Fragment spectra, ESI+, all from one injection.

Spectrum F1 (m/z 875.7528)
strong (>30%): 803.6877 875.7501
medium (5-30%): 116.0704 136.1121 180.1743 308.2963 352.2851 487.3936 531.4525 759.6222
Small ions: 136.1121 C9H14N+, 116.0704 C5H10NO2+. RT 7.1 min.

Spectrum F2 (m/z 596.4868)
strong (>30%): 99.0441 [C5H7O2+] 183.1017 [C10H15O3+] 235.0964 [C13H15O4+] 269.2473 [C17H33O2+] 283.2628 [C18H35O2+] 297.2788 [C19H37O2+] 453.3946 [C28H53O4+]
medium (5-30%): 85.1015 [C6H13+] 149.0965 [C10H13O+] 155.1067 [C9H15O2+] 165.0911 [C10H13O2+] 189.0914 [C12H13O2+] 191.1071 [C12H15O2+] 207.1017 [C12H15O3+] 247.1694 [C16H23O2+] 253.1075 [C13H17O5+] 255.2321 [C16H31O2+] 263.1642 [C16H23O3+] 291.1587 [C17H23O4+] 309.1690 [C17H25O5+] 447.3473 561.4505 [C35H61O5+]
Ion C35H66NO6+, likely [M+NH4]+ of C35H62O6; structure open. A better scan would help confirm this. RT 7.2 min.

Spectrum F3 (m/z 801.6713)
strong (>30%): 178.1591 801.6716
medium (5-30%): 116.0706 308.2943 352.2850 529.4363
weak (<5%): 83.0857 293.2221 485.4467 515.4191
Small ions: 116.0706 C5H10NO2+, 83.0857 C6H11+. RT 7.2 min.

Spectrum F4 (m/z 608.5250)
strong (>30%): 149.0963 [C10H13O+] 229.1588 [C16H21O+] 247.1692 [C16H23O2+] 275.1639 [C17H23O3+] 293.1738 [C17H25O4+] 517.4625 [C34H61O3+] 608.5288 [C37H70NO5+ precursor]
medium (5-30%): 85.1013 [C6H13+] 107.0855 [C8H11+] 165.0907 [C10H13O2+] 187.1483 [C14H19+] 191.1066 [C12H15O2+] 201.1633 [C15H21+] 219.1016 [C13H15O3+] 231.1742 [C16H23O+] 255.2316 [C16H31O2+] 257.1534 [C17H21O2+] 283.2632 [C18H35O2+] 309.2784 [C20H37O2+] 311.1851 [C17H27O5+] 563.4668 [C35H63O5+]
weak (<5%): 163.1119 [C11H15O+]
Ion C37H70NO5+, likely [M+NH4]+ of C37H66O5; structure open. RT 7.2 min.

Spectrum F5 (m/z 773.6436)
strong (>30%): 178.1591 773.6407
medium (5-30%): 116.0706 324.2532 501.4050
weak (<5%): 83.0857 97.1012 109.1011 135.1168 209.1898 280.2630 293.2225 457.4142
Small ions: 116.0706 C5H10NO2+, 83.0857 C6H11+. RT 7.2 min.

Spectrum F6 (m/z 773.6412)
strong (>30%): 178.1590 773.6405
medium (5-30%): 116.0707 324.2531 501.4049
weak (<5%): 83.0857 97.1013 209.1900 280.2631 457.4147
Small ions: 116.0707 C5H10NO2+, 83.0857 C6H11+. RT 7.2 min.

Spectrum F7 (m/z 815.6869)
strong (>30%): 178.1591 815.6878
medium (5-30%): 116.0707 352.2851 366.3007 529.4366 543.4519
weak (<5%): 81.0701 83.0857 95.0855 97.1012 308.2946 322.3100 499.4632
Small ions: 116.0707 C5H10NO2+, 83.0857 C6H11+. RT 7.2 min.

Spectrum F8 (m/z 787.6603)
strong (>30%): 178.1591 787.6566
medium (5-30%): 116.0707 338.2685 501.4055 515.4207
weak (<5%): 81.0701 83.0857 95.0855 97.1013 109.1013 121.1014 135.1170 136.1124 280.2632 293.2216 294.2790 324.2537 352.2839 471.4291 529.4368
Small ions: 136.1124 C9H14N+, 135.1170 C10H15+, 116.0707 C5H10NO2+, 83.0857 C6H11+, 81.0701 C6H9+. RT 7.2 min.

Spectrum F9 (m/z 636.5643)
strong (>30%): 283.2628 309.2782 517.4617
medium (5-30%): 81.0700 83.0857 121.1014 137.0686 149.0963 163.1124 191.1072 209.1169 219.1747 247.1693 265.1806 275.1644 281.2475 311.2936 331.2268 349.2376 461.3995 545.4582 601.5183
Small ions: 163.1124 C11H15O+, 149.0963 C10H13O+, 121.1014 C9H13+, 83.0857 C6H11+, 81.0700 C6H9+. RT 7.2 min.

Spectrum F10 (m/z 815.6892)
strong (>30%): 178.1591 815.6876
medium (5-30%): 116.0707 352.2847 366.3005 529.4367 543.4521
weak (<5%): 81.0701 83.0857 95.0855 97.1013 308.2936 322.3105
Small ions: 116.0707 C5H10NO2+, 83.0857 C6H11+. RT 7.2 min.

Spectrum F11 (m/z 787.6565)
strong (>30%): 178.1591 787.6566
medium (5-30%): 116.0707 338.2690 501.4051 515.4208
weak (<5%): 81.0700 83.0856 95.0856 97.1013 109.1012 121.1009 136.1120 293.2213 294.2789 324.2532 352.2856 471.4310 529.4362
Small ions: 136.1120 C9H14N+, 121.1009 C9H13+, 116.0707 C5H10NO2+, 95.0856 C7H11+, 83.0856 C6H11+, 81.0700 C6H9+. RT 7.2 min.

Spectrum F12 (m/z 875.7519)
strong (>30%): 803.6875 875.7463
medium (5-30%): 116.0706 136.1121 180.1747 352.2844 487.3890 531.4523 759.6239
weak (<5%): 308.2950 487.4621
Small ions: 136.1121 C9H14N+, 116.0706 C5H10NO2+. RT 7.3 min.

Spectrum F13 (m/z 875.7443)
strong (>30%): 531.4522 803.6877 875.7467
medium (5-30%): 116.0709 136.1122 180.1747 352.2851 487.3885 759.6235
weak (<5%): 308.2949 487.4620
Small ions: 136.1122 C9H14N+, 116.0709 C5H10NO2+. RT 7.3 min.

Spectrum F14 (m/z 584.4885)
strong (>30%): 99.0805 [C6H11O+] 157.0497 [C7H9O4+] 195.1017 [C11H15O3+] 199.0965 [C10H15O4+] 213.1123 [C11H17O4+]
medium (5-30%): 85.1013 [C6H13+] 97.0285 [C5H5O2+] 99.0441 [C5H7O2+] 107.0856 [C8H11+] 111.0441 [C6H7O2+] 115.0391 [C5H7O3+] 121.1013 [C9H13+] 125.0962 [C8H13O+] 135.0805 [C9H11O+] 139.0390 [C7H7O3+] 143.0341 [C6H7O4+] 149.0962 [C10H13O+] 153.0911 [C9H13O2+] 155.0704 [C8H11O3+] 167.1068 [C10H15O2+] 409.3314 [C25H45O4+] 465.3940 [C29H53O4+]
Ion C34H66NO6+, likely [M+NH4]+ of C34H62O6; structure open. RT 7.3 min.

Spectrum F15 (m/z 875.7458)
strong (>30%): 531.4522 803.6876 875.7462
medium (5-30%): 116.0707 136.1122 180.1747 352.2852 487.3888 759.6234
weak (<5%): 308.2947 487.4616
Small ions: 136.1122 C9H14N+, 116.0707 C5H10NO2+. RT 7.3 min.

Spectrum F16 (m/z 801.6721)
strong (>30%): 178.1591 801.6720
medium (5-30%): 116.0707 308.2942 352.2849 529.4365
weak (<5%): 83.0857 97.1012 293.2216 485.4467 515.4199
Small ions: 116.0707 C5H10NO2+, 83.0857 C6H11+. RT 7.3 min.

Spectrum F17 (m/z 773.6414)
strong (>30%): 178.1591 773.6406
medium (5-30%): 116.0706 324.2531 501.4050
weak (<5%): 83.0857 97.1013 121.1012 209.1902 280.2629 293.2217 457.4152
Small ions: 116.0706 C5H10NO2+, 97.1013 C7H13+, 83.0857 C6H11+. RT 7.3 min.

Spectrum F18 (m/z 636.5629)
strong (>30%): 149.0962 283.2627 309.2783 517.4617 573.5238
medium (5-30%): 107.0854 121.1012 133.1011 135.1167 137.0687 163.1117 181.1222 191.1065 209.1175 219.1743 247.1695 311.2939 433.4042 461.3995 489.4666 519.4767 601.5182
Small ions: 135.1167 C10H15+, 133.1011 C10H13+, 121.1012 C9H13+, 107.0854 C8H11+. RT 7.3 min.

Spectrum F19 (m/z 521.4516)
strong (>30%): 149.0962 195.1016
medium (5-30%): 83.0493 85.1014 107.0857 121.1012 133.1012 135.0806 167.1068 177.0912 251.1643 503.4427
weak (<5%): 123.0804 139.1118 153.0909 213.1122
Formula candidates: C28H61N2O6+ 0.39. Small ions: 133.1012 C10H13+, 121.1012 C9H13+, 107.0857 C8H11+, 85.1014 C6H13+. RT 7.3 min.

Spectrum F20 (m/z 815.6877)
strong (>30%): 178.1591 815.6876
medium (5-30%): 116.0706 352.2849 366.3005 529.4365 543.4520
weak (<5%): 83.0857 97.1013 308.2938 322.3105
Small ions: 116.0706 C5H10NO2+, 83.0857 C6H11+. RT 7.3 min.

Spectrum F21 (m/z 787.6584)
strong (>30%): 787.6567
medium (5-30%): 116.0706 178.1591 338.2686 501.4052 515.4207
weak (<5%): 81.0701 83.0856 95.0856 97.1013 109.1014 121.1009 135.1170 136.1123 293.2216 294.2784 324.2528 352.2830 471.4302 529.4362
Small ions: 136.1123 C9H14N+, 116.0706 C5H10NO2+, 109.1014 C8H13+, 97.1013 C7H13+, 95.0856 C7H11+, 83.0856 C6H11+, 81.0701 C6H9+. RT 7.3 min.

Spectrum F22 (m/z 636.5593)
strong (>30%): 149.0962 [C10H13O+] 163.1118 [C11H15O+] 283.2628 [C18H35O2+] 309.2782 [C20H37O2+] 517.4616 [C34H61O3+] 573.5242 [C38H69O3+]
medium (5-30%): 121.1013 [C9H13+] 133.1013 [C10H13+] 135.1169 [C10H15+] 137.0687 167.1067 [C10H15O2+] 181.1224 [C11H17O2+] 191.1068 [C12H15O2+] 209.1176 [C12H17O3+] 219.1746 [C15H23O+] 247.1691 [C16H23O2+] 311.2939 [C20H39O2+] 433.4040 [C29H53O2+] 461.3987 [C30H53O3+] 489.4671 [C33H61O2+] 519.4769 [C34H63O3+] 601.5197 [C39H69O4+]
Ion C39H74NO5+, likely [M+NH4]+ of C39H70O5; structure open. A better scan would help confirm this. RT 7.3 min.

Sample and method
Organism or sample type: Amycolatopsis
Acquired on: Q-Exactive
Preparation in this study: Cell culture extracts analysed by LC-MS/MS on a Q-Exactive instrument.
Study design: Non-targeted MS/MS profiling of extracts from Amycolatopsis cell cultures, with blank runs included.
This injection: method: Q-Exactive LC-MS/MS; material: cell culture extract
Title: Amycolatopsis Extracts
Repository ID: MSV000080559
